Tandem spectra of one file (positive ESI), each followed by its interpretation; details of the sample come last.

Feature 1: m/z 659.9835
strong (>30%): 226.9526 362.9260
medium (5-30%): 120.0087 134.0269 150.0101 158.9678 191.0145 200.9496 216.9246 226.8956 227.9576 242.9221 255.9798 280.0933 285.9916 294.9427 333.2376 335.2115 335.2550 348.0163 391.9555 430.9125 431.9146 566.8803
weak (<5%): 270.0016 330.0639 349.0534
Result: Likely inorganic or metal-containing ion. This scan alone may not settle the call. RT = 0.2 min

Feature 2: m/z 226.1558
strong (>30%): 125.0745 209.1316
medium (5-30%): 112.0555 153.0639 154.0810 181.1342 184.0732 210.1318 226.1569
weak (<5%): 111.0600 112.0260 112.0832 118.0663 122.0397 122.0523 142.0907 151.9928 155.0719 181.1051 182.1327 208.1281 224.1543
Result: Tentative composition C11H20N3O2+. This scan alone may not settle the call. RT = 0.5 min

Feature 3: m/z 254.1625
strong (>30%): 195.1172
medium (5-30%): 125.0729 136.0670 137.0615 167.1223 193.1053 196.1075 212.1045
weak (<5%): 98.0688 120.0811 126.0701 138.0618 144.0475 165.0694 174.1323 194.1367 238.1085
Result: Tentative composition C11H20N5O2+. This scan alone may not settle the call. Much of the strong signal is not assigned to this ion. RT = 0.7 min

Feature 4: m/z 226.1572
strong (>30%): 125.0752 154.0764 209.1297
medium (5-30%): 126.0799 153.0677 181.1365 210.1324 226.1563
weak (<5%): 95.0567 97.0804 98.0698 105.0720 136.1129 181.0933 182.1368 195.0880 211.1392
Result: Neutral losses: NH3 to 209.1297, CH3NO to 181.1365. RT = 0.8 min

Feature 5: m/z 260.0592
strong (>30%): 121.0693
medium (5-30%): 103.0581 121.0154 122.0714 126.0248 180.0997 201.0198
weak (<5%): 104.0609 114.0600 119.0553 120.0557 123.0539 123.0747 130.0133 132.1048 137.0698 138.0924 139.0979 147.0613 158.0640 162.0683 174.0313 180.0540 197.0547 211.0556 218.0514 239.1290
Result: Formula candidates: C10H14NO5S+ 0.27. RT = 1.0 min

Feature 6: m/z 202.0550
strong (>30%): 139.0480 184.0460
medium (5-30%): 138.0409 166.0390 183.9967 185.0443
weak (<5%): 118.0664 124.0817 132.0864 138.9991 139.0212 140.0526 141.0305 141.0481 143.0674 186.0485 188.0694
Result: No annotation. RT = 1.1 min

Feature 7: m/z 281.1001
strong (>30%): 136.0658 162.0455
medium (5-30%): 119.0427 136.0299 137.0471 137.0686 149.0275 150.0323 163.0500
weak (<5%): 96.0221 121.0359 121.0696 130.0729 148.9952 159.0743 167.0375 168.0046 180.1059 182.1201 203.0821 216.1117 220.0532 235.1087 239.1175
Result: Composition C10H13N6O4+; not identified further. This scan alone may not settle the call. Much of the strong signal is not assigned to this ion. RT = 1.2 min

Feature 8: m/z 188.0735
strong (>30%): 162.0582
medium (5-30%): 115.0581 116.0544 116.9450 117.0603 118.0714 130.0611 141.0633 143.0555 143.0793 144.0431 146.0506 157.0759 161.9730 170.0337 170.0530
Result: Formula candidates: C8H14NO2S+ 0.19. RT = 1.4 min

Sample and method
Source given for the study: animalia
Mass spectrometer: maXis
Preparation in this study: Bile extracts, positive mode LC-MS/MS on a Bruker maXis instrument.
Material: bile
Method: positive mode LC-MS/MS, maXis
Title: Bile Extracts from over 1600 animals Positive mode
